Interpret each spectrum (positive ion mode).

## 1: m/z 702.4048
86.093=3581
120.077=1676
136.073=1940
159.089=1427
183.115=663
197.128=1219 <C10H17N2O2+>
199.106=720
200.138=9999
201.138=699
203.099=1027
215.138=2268
227.102=749
228.133=8920 <C8H16N6O2+•>
229.130=778 <C9H17N4O3+>
230.136=599
231.097=1355 <C9H15N2O5+>
243.131=2768 <C6H19N4O6+>
261.143=549
300.157=906
326.170=970 <C15H24N3O5+>
341.216=2075 <C15H33O8+>
342.228=627
344.180=578
357.180=934 <C20H25N2O4+>
362.198=706
442.266=820
457.268=613
553.305=563 <C30H41N4O6+>
-> C31H56N7O11+; most likely C31H55N7O11 as [M+H]+. No structure assigned. This scan alone may not settle the call. tR 4.3 min.

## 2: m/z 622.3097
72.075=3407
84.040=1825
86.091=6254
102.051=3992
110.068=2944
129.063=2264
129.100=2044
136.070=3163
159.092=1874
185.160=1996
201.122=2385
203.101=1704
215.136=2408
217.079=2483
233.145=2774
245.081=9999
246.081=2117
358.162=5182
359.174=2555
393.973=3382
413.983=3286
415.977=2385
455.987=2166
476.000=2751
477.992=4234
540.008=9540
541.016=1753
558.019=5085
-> Composition C29H44N5O10+; not identified further. This scan alone may not settle the call. tR 4.3 min.

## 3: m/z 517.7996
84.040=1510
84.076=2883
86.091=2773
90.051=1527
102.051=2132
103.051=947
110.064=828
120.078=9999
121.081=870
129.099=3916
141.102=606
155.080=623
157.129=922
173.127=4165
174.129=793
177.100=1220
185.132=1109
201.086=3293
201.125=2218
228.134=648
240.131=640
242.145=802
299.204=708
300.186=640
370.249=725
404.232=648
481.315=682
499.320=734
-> By mass alone: 141.102 C7H13N2O+. tR 4.3 min.

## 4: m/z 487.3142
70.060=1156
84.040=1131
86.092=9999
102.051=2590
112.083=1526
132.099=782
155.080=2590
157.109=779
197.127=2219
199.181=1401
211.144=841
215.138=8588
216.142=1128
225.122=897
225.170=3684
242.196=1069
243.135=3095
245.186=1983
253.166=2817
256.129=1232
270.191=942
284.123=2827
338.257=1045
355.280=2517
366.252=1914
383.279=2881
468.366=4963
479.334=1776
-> C23H43N4O7+; most likely C23H42N4O7 as [M+H]+. No structure assigned. tR 4.4 min.

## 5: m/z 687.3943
86.091=4221
102.049=1293
120.077=1350
130.063=721
136.073=1171
155.080=779
173.090=3022
197.129=964 <C10H17N2O2+>
199.179=1465
201.086=9999 <C8H13N2O4+>
201.124=900 <C9H17N2O3+>
202.089=1265
215.139=2778 <C10H19N2O3+>
227.174=1786
230.073=800
243.133=5620 <C11H19N2O4+>
244.140=1393 <C9H18N5O3+>
261.140=814
269.146=700 <C8H21N4O6+>
286.176=1378 <C13H24N3O4+>
314.173=8163
315.177=1764
330.127=1278
356.223=1086 <C22H30NO3+>
374.230=800 <C17H32N3O6+>
427.256=871
443.211=771 <C14H31N6O10+>
556.303=1128 <C30H42N3O7+>
-> Ion formula probably C31H55N6O11+. tR 4.5 min.

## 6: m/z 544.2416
84.039=352
84.077=525
86.090=1477
88.036=316
120.080=356
129.099=320
130.063=1228
131.066=343
132.077=676 <C4H10N3O2+>
132.102=525 <C6H14NO2+>
136.072=957 <C3H10N3O3+>
141.098=392
159.090=9999
160.093=1206
170.058=356
183.113=489 <C9H15N2O2+>
187.087=1081 <C11H11N2O+>
215.139=267
229.132=325
243.130=276
284.101=414
301.156=1428 <C17H21N2O3+>
302.150=396
322.115=271
367.143=383
385.143=441
386.153=352
413.146=338
-> Ion formula probably C26H34N5O8+. tR 4.5 min.

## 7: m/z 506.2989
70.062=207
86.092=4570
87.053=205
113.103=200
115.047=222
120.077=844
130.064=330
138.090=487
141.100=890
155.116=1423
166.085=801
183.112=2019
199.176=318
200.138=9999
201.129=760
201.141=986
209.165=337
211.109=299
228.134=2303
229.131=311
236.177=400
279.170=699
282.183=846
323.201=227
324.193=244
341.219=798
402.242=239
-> C25H40N5O6+; most likely C25H39N5O6 as [M+H]+. No structure assigned. tR 4.6 min.

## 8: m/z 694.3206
72.076=613
101.070=732
120.077=1059
127.085=613
129.063=3571
130.062=848
132.078=944
159.090=5820
160.094=547
170.059=913
172.105=686
187.106=2700
244.093=9999 <C9H14N3O5+>
245.097=1391
258.161=871 <C15H20N3O+>
270.122=624
315.169=3589
316.170=628
335.140=5185 <C20H19N2O3+>
336.143=1533
343.163=2012 <C14H23N4O6+>
352.166=1892 <C20H22N3O3+>
353.167=786
385.155=1013 <C24H21N2O3+>
413.147=555 <C20H21N4O6+>
484.217=740 <C19H30N7O8+>
501.244=748 <C24H33N6O6+>
529.244=1237
-> C34H44N7O9+; most likely C34H43N7O9 as [M+H]+. No structure assigned. tR 4.6 min.

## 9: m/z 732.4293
70.059=1174
72.076=1147
86.092=1537
120.077=6572
143.115=1963
157.094=934
167.080=1573
171.111=1765
173.127=1220
185.090=4450 <C6H11N5O2+•>
201.121=1262
202.081=2196
217.132=1038 <C11H15N5+•>
231.170=1859 <C11H23N2O3+>
245.128=1537 <C14H17N2O2+>
280.165=2517
298.178=3188 <C15H20N7+>
314.153=1376
318.192=1262
332.161=1661
415.254=9999 <C19H35N4O6+>
416.260=2440
427.228=872
445.247=893
562.327=2368 <C33H44N3O5+>
563.326=805
571.349=1069 <C31H47N4O6+>
597.340=826
-> C36H58N7O9+; most likely C36H57N7O9 as [M+H]+. No structure assigned. tR 4.7 min.

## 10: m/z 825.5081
86.092=421
155.079=956
199.180=1101 <C11H23N2O+>
203.138=364
211.146=314
227.175=2245 <C12H23N2O2+>
228.179=288
243.134=306
256.129=305
284.124=6054 <C12H18N3O5+>
285.128=718
300.157=616
340.261=410
369.216=1454 <C18H25N8O+>
397.210=4274
398.211=566
468.246=507
482.294=449 <C18H40N7O8+>
486.257=9999 <C21H36N5O8+>
487.259=2658
488.264=659
510.292=852
599.340=1731
600.352=265
623.378=583
624.395=280
736.459=251
825.511=633 <precursor>
-> Ion formula probably C39H69N8O11+. tR 4.7 min.

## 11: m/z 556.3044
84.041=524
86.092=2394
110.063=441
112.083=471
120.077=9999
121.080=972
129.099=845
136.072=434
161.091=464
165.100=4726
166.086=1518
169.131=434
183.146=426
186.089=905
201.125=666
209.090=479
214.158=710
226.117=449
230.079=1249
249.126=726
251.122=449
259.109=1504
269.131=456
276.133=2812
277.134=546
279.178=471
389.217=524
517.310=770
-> Ion formula probably C29H40N5O6+. The selected precursor is its M+2 isotope peak. tR 4.8 min.

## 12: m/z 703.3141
86.092=1372
87.104=532
104.049=2129 <C7H6N+>
120.079=738
132.079=1372
136.075=569
144.081=682 <C10H10N+>
159.090=9999
160.094=821
183.147=1297
184.068=635
187.086=1130 <C11H11N2O+>
211.143=710 <C11H19N2O2+>
227.108=934 <C8H15N6S+>
227.178=560
229.120=672 <C11H13N6+>
255.098=1064
261.158=654
290.133=934 <C15H20N3OS+>
301.156=2810
308.195=1232
318.127=803
421.284=793
544.228=728
572.216=579 <C27H34N5O7S+>
586.354=1456
587.366=1102
-> Ion formula probably C33H47N6O9S+. tR 5.2 min.

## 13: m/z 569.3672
70.060=1268
72.076=796
84.039=778
86.092=2771
101.066=1101
129.100=5019
183.110=676 <C4H15N4O4+>
183.148=1371
185.162=736
197.128=939 <C10H17N2O2+>
201.122=9999
202.124=1682
214.153=1496
224.142=640
228.169=1562
229.118=4445 <C10H17N2O4+>
229.155=8202 <C11H21N2O3+>
230.157=772
242.150=3930 <C11H20N3O3+>
243.151=659
256.161=826 <C7H22N5O5+>
329.228=694
341.220=1693
342.206=1610
355.238=934
440.326=1167
441.329=879 <C19H45N4O7+>
470.263=1011 <C21H36N5O7+ loss of C6H13N>
-> Ion formula probably C27H49N6O7+. tR 5.2 min.

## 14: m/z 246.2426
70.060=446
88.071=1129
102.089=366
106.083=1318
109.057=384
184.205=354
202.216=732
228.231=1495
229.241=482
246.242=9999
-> Composition C14H32NO2+; not identified further. This scan alone may not settle the call. tR 5.4 min.

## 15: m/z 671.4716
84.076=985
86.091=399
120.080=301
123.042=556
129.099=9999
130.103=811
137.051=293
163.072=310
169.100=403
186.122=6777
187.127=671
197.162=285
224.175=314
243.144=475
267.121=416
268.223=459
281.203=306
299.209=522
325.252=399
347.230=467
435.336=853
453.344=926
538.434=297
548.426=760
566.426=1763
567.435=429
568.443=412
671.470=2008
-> C33H63N6O8+; most likely C33H62N6O8 as [M+H]+. No structure assigned. tR 6.8 min.

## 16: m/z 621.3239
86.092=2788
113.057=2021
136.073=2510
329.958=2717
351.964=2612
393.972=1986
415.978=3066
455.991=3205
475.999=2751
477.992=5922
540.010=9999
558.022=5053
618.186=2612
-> Ion formula probably C29H45N6O9+. This scan alone may not settle the call. Much of the strong signal is not assigned to this ion. tR 7.0 min.

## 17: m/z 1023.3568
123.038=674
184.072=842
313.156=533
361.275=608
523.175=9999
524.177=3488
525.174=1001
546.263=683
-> Ion formula probably C50H62F6NaO10S2+. Another ion of the same compound would help confirm this. Much of the strong signal is not assigned to this ion. tR 7.4 min.

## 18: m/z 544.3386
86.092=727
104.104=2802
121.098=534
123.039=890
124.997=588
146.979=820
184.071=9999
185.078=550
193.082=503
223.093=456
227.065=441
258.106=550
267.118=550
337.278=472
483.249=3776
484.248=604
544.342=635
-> Composition C28H51NO7P+; not identified further. This scan alone may not settle the call. tR 7.5 min.

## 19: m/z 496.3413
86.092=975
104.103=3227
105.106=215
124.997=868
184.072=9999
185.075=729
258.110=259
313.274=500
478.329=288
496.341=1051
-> Ion formula probably C24H51NO7P+. This scan alone may not settle the call. tR 7.8 min.

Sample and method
Species: Homo sapiens
MS platform: maXis
Sample metadata: method: Bruker maXis Impact II, C18 reversed-phase LC-MS/MS; material: sputum; extract: ethyl acetate and methanol; clinical group: cystic fibrosis
Study: Longitudinal CF Sputum Samples
